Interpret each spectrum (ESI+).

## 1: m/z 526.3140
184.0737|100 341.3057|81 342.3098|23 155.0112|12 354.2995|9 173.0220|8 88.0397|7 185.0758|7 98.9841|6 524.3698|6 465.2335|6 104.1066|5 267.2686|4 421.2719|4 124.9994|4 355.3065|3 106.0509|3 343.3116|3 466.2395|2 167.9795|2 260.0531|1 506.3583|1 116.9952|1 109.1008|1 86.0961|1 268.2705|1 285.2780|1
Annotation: Main product ions: 341.3057 C21H41O3+, 184.0737 C5H15NO4P+. A weak lead: LPS 18:0, C24H48NO9P, [M+H]+. Estimated probability 0.58. Eluted at 419 s.

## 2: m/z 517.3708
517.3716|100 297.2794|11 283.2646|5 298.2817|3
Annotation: Tentative composition C26H54NaO8+. This ion alone may not settle the call. Estimated probability 0.71. Eluted at 433 s.

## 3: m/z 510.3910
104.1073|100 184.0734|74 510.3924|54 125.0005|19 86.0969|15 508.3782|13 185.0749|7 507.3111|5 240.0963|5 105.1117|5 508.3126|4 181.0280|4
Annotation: Fragment formulas: 184.0734 C5H15NO4P+, 125.0005 C2H6O4P+, 104.1073 C5H14NO+, 86.0969 C5H12N+. Probably LPC O-18:0, C26H56NO6P, as [M+H]+. Estimated probability 0.77. Eluted at 435 s.

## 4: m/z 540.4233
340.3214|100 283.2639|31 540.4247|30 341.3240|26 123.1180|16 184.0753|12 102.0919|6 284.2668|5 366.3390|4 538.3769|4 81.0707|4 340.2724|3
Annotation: Fragments: 340.3214 C21H42NO2+, 283.2639 C18H35O2+. Ion C31H58NO6+, likely [M+H]+ of C31H57NO6; structure open. Likely class: Fatty Acyls. Estimated probability 0.81. Eluted at 439 s.
Ranked candidates for C31H57NO6 [M+H]+: CCCCCCCCCCCCCCCC(=O)OCCN1C(C)(C)CC(OC(=O)CCC(=O)O)CC1(C)C (in silico) 0.23 | other 0.77

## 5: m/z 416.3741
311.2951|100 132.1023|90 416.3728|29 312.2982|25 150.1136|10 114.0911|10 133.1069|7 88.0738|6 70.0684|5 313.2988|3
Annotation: Fragment formulas: 311.2951 C20H39O2+, 150.1136 C6H16NO3+, 132.1023 C6H14NO2+, 114.0911 C6H12NO+. Tentatively CCCCCCCCCCCCCCCCCC(=O)OCCN(CCO)CCO or a related isomer (C24H49NO4, [M+H]+). Likely class: Fatty Acyls. Estimated probability 0.63. Eluted at 442 s.
Ranked candidates for C24H49NO4 [M+H]+: CCCCCCCCCCCCCCCCCC(=O)OCCN(CCO)CCO 0.63 | other 0.37

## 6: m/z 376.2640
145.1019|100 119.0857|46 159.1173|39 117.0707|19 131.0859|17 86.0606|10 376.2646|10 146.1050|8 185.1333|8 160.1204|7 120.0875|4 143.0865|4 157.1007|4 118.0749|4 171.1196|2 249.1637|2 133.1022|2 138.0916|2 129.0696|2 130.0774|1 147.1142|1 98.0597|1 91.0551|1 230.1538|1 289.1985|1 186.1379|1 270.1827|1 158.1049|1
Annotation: Assigned ions: 159.1173 C12H15+, 145.1019 C11H13+, 131.0859 C10H11+, 119.0857 C9H11+, 117.0707 C9H9+, 86.0606 C4H8NO+. Ion C26H34NO+, likely [M+H]+ of C26H33NO; structure open. Estimated probability 0.88. Eluted at 449 s.

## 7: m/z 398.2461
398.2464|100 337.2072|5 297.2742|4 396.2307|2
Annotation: Composition C26H33NNaO+; not identified further. This ion alone may not settle the call. Eluted at 449 s.

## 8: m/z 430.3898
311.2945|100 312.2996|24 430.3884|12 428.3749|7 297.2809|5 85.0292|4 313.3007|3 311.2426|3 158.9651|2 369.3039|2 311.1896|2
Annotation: Fragments: 311.2945 C20H39O2+, 297.2809 C19H37O2+. Tentative composition C25H52NO4+. Estimated probability 0.69. Eluted at 453 s.
Ranked candidates for C25H52NO4 [M]+: bis(2-hydroxyethyl)-methyl-(2-octadecanoyloxyethyl)azanium, CCCCCCCCCCCCCCCCCC(=O)OCC[N+](C)(CCO)CCO 0.21 | other 0.79

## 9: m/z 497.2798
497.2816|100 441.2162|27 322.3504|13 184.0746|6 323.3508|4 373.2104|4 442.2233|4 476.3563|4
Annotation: Tentatively Cc1c(C)c(S(=O)(=O)NC(N)=NCCCC(N)C(=O)OC(C)(C)C)c(C)c2c1OC(C)(C)CC2 (C24H40N4O5S, [M+H]+). A better scan would help confirm this. Estimated probability 0.53. Eluted at 470 s.
Ranked candidates for C24H40N4O5S [M+H]+: Cc1c(C)c(S(=O)(=O)NC(N)=NCCCC(N)C(=O)OC(C)(C)C)c(C)c2c1OC(C)(C)CC2 0.53 | other 0.47

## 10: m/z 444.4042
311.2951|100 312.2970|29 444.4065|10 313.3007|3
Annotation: Tentative composition C26H54NO4+. Estimated probability 0.68. Eluted at 475 s.
Ranked candidates for C26H54NO4 [M]+: CCCCCCCCCCCCCCCCCC(=O)OCC[N+](C)(C)CCOCCO (in silico) 0.11 | other 0.89

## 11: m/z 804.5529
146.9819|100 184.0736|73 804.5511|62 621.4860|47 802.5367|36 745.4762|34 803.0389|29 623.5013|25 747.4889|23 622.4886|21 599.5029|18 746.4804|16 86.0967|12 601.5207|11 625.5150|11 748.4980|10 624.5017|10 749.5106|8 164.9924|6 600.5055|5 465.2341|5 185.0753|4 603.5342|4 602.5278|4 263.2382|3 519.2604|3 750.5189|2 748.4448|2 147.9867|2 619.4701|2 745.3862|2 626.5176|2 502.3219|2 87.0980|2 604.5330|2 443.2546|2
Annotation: Assigned ions: 745.4762 C41H71NaO8P+, 146.9819 C2H5NaO4P+. A weak lead: PC 36:4, C44H80NO8P, [M+Na]+. Estimated probability 0.59. Eluted at 508 s.

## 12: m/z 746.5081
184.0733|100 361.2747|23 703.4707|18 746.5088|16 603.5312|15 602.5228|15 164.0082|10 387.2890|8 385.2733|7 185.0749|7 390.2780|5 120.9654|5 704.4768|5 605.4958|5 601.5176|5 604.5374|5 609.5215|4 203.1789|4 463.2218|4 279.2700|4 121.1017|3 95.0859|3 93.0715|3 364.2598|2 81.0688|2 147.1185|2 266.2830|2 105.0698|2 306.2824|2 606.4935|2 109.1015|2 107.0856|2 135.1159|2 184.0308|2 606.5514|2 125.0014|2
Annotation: Assigned ions: 703.4707 C39H69NaO7P+, 361.2747 C23H37O3+. Tentative composition C41H74NNaO7P+. Estimated probability 0.59. Eluted at 515 s.

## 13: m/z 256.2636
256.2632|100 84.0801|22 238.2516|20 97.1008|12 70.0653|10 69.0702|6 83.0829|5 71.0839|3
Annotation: Ion C16H34NO+, likely [M+H]+ of C16H33NO; structure open. A better scan would help confirm this. Estimated probability 0.78. Eluted at 521 s.

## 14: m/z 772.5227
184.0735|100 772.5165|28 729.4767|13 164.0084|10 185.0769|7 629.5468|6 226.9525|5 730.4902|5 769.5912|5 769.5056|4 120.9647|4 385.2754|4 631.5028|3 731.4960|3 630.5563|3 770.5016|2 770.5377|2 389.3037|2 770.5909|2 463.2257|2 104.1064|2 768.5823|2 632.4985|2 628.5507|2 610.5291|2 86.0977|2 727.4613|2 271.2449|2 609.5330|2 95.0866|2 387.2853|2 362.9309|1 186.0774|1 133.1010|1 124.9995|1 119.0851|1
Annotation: Tentative composition C43H76NNaO7P+. This ion alone may not settle the call. Estimated probability 0.58. Eluted at 521 s.

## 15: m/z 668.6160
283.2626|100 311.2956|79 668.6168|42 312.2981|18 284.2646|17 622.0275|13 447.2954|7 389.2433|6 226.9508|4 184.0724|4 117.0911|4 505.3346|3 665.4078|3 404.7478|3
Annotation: Candidate ion formulas, none certain: C41H82NO5+, score 0.31. Eluted at 524 s.

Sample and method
Organism or sample type: Mus musculus
Mass spectrometer: impact
Preparation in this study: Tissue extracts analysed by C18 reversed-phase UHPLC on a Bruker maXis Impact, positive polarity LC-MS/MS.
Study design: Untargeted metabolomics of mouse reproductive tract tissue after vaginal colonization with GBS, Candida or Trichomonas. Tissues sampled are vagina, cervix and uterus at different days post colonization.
Run details: method: C18 RP-UHPLC positive maXis Impact; treatment: Candida colonization; material: vagina
